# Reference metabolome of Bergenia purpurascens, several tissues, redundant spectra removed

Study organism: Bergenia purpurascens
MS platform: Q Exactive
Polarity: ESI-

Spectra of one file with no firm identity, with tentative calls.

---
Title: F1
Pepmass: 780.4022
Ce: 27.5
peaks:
- [209.1183, 100, "C12H17O3-"]
- [227.1290, 15, "C12H19O4-"]
- [253.0926, 5, "C9H17O8-"]
- [445.2082, 5, "C21H33O10-"]
Best ion formula, uncertain: C36H62NO17-.

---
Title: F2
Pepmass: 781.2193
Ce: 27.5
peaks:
- [59.0138, 5, "C2H3O2-"]
- [124.0165, 8]
- [125.0245, 21, "C6H5O3-"]
- [168.0064, 13, "C7H4O5-•"]
- [169.0142, 34, "C7H5O5-"]
- [191.0560, 6, "C7H11O6-"]
- [211.0247, 57, "C9H7O6-"]
- [271.0459, 100, "C11H11O8-"]
- [272.0488, 4]
- [331.0669, 34, "C13H15O10-"]
- [443.1193, 58, "C19H23O12-"]
Best ion formula, uncertain: C35H41O20-.

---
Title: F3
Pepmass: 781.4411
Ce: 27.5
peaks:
- [71.0137, 10, "C3H3O2-"]
- [78.9858, 8, "CH3O2S-"]
- [79.9575, 13]
- [80.9652, 100, "HO3S-"]
- [94.9807, 20, "CH3O3S-"]
- [106.9805, 5, "C2H3O3S-"]
- [125.0243, 5, "C6H5O3-"]
- [134.9760, 11, "C3H3O4S-"]
- [148.9914, 8, "C4H5O4S-"]
- [152.9860, 9, "C3H5O5S-"]
- [164.9865, 18, "C4H5O5S-"]
- [206.9955, 4]
- [225.0068, 22, "C6H9O7S-"]
- [781.4410, 85, "C38H69O14S- precursor"]
A weak lead: SQDG 29:1;O2, C38H70O14S, [M-H]-.

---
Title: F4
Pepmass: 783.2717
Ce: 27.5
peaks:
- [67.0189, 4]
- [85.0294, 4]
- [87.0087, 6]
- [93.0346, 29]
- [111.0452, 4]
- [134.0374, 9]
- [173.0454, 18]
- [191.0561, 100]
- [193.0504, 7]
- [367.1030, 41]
Low-mass fragments fit 93.0346 C6H5O-, 87.0087 C3H3O3-. Often a marker: 93.0346 (phenolate); isomers are possible.

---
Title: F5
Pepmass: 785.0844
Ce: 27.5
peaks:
- [125.0245, 8, "C6H5O3-"]
- [169.0143, 8, "C7H5O5-"]
- [185.0241, 4]
- [229.0141, 9]
- [257.0090, 8]
- [275.0199, 23, "C13H7O7-"]
- [299.9904, 4]
- [300.9988, 100]
- [302.0025, 5]
- [785.0837, 21, "C34H25O22- precursor"]
Ion C34H25O22-, likely [M-H]- of C34H26O22; structure open. Class: Tannins.
Chance of each structure for C34H26O22 [M-H]-: Tellimagrandin I, O=CC(OC(=O)c1cc(O)c(O)c(O)c1)C(OC(=O)c1cc(O)c(O)c(O)c1)C1OC(=O)c2cc(O)c(O)c(O)c2-c2c(cc(O)c(O)c2O)C(=O)OCC1O: 0.09; O=C(OCC1OC(OC(=O)c2cc(O)c(O)c(O)c2)C(O)C2OC(=O)c3cc(O)c(O)c(O)c3-c3c(cc(O)c(O)c3O)C(=O)OC12)c1cc(O)c(O)c(O)c1: 0.06; none of these: 0.85

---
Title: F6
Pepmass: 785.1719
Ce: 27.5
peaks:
- [120.0217, 5]
- [121.0295, 100, "C7H5O2-"]
- [197.1181, 8, "C11H17O3-"]
- [209.0454, 69, "C10H9O5-"]
- [313.0725, 4, "C17H13O6-"]
- [401.0878, 10, "C20H17O9-"]
[M-H]- of C40H34O17; best candidate, uncertain: O=C(O)c1ccc(C(=O)OCCOC(=O)c2ccc(C(=O)OCCOC(=O)c3ccc(C(=O)OCCOC(=O)c4ccc(C(=O)OCCO)cc4)cc3)cc2)cc1.
Chance of each structure for C40H34O17 [M-H]-: O=C(O)c1ccc(C(=O)OCCOC(=O)c2ccc(C(=O)OCCOC(=O)c3ccc(C(=O)OCCOC(=O)c4ccc(C(=O)OCCO)cc4)cc3)cc2)cc1: 0.66; none of these: 0.34

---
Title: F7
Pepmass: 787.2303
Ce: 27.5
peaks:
- [107.0139, 5]
- [123.0089, 8]
- [124.0169, 6]
- [125.0245, 49, "C6H5O3-"]
- [169.0142, 69, "C7H5O5-"]
- [190.0273, 5]
- [192.0066, 15]
- [193.0141, 8, "C9H5O5-"]
- [207.0299, 7, "C10H7O5-"]
- [234.0172, 11, "C11H6O6-•"]
- [249.0404, 8, "C12H9O6-"]
- [465.0687, 4, "C20H17O13-"]
- [479.0831, 100, "C21H19O13-"]
- [480.0856, 9]
- [617.0776, 31]
- [618.0807, 5]
Best ion formula, uncertain: C34H43O21-.

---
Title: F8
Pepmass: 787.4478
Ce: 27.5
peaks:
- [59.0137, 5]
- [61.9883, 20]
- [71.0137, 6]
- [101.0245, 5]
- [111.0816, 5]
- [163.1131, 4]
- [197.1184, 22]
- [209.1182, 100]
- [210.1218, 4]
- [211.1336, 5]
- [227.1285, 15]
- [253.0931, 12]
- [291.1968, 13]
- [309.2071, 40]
Low-mass fragments fit 111.0816 C7H11O-, 71.0137 C3H3O2-, 59.0137 C2H3O2-.

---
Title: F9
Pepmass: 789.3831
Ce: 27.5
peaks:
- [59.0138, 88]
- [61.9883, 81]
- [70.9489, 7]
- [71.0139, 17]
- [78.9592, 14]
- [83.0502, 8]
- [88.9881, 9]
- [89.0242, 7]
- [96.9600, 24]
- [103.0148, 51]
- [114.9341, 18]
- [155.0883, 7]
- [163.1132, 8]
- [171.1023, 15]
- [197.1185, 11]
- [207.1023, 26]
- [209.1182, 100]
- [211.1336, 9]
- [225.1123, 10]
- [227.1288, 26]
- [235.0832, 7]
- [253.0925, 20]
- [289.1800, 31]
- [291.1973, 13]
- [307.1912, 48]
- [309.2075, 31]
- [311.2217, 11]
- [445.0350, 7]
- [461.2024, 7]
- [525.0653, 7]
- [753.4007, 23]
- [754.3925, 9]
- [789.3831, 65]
Low-mass fragments fit 163.1132 C11H15O-, 89.0242 C3H5O3-, 83.0502 C5H7O-, 71.0139 C3H3O2-, 59.0138 C2H3O2-.

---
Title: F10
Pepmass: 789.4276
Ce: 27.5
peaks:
- [59.0138, 13, "C2H3O2-"]
- [61.9882, 11]
- [71.0138, 46, "C3H3O2-"]
- [73.0295, 5, "C3H5O2-"]
- [82.9542, 4]
- [83.0504, 10, "C5H7O-"]
- [85.0295, 4, "C4H5O2-"]
- [89.0244, 4, "C3H5O3-"]
- [96.9601, 15]
- [101.0245, 8, "C4H5O3-"]
- [109.0660, 5, "C7H9O-"]
- [113.0245, 6, "C5H5O3-"]
- [163.1128, 9, "C11H15O-"]
- [171.1027, 50, "C9H15O3-"]
- [201.1131, 13, "C10H17O4-"]
- [207.1026, 19, "C12H15O3-"]
- [209.1183, 100, "C12H17O3-"]
- [211.1340, 14, "C12H19O3-"]
- [225.1133, 28, "C12H17O4-"]
- [227.1286, 13, "C12H19O4-"]
- [229.1438, 9, "C12H21O4-"]
- [235.0823, 8, "C9H15O7-"]
- [253.0925, 20, "C9H17O8-"]
- [291.1959, 4, "C18H27O3-"]
- [309.2055, 7]
- [327.2173, 66, "C18H31O5-"]
- [461.2023, 6, "C21H33O11-"]
Best ion formula, uncertain: C39H65O16-.

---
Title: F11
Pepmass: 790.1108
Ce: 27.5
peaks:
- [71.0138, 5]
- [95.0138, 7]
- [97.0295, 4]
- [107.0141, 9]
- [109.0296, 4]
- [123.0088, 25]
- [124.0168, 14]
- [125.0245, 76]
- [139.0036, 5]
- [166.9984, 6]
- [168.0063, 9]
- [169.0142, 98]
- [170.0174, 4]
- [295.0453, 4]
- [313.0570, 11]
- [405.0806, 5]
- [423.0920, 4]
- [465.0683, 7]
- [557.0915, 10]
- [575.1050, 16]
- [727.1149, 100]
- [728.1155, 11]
Low-mass fragments fit 125.0245 C6H5O3-, 95.0138 C5H3O2-.

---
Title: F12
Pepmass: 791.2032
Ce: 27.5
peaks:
- [107.0139, 4]
- [109.0295, 9, "C6H5O2-"]
- [123.0088, 9]
- [124.0167, 6]
- [125.0244, 18, "C6H5O3-"]
- [134.0374, 22, "C8H6O2-•"]
- [151.0036, 8]
- [169.0142, 31, "C7H5O5-"]
- [191.0562, 8, "C7H11O6-"]
- [193.0505, 24, "C10H9O4-"]
- [313.0561, 9, "C13H13O9-"]
- [367.1033, 13, "C17H19O9-"]
- [423.0931, 100, "C19H19O11-"]
- [424.0963, 10]
Best ion formula, uncertain: C36H39O20-.

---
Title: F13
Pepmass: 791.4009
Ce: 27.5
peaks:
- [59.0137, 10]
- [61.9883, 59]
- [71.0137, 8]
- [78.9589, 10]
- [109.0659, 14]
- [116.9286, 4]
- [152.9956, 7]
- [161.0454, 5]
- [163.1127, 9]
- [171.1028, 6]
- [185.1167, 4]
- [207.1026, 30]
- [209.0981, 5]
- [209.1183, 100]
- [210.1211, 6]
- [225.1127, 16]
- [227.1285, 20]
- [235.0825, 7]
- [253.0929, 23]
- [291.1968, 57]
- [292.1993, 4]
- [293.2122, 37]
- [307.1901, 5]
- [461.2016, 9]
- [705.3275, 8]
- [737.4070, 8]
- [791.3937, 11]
Low-mass fragments fit 171.1028 C9H15O3-, 163.1127 C11H15O-, 109.0659 C7H9O-, 71.0137 C3H3O2-, 59.0137 C2H3O2-.

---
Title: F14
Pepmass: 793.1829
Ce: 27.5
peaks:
- [123.0087, 4]
- [124.0165, 14, "C6H4O3-•"]
- [125.0244, 31, "C6H5O3-"]
- [169.0141, 21, "C7H5O5-"]
- [191.0559, 7, "C7H11O6-"]
- [211.0249, 5, "C9H7O6-"]
- [271.0459, 10, "C11H11O8-"]
- [313.0562, 7, "C13H13O9-"]
- [439.0878, 100, "C19H19O12-"]
- [440.0913, 10]
Best ion formula, uncertain: C35H37O21-.

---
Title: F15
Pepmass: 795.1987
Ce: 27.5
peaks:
- [109.0295, 7, "C6H5O2-"]
- [123.0089, 7]
- [124.0168, 5]
- [125.0245, 17, "C6H5O3-"]
- [151.0037, 6]
- [169.0142, 26, "C7H5O5-"]
- [191.0560, 9, "C7H11O6-"]
- [313.0565, 7, "C13H13O9-"]
- [371.0981, 5, "C16H19O10-"]
- [423.0931, 100, "C19H19O11-"]
- [424.0962, 6]
Best ion formula, uncertain: C35H39O21-.

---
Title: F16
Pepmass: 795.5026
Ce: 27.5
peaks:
- [78.9590, 33, "O3P-"]
- [80.9653, 4]
- [152.9959, 29, "C3H6O5P-"]
- [171.0068, 5, "C3H8O6P-"]
- [171.1028, 10, "C9H15O3-"]
- [211.1340, 12, "C12H19O3-"]
- [229.1448, 7, "C12H21O4-"]
- [255.2327, 100, "C16H31O2-"]
- [256.2364, 7]
- [329.2322, 13, "C18H33O5-"]
- [795.5023, 70, "C40H76O13P- precursor"]
Ion C40H76O13P-, likely [M-H]- of C40H77O13P; structure open. Class: Glycerophospholipids.
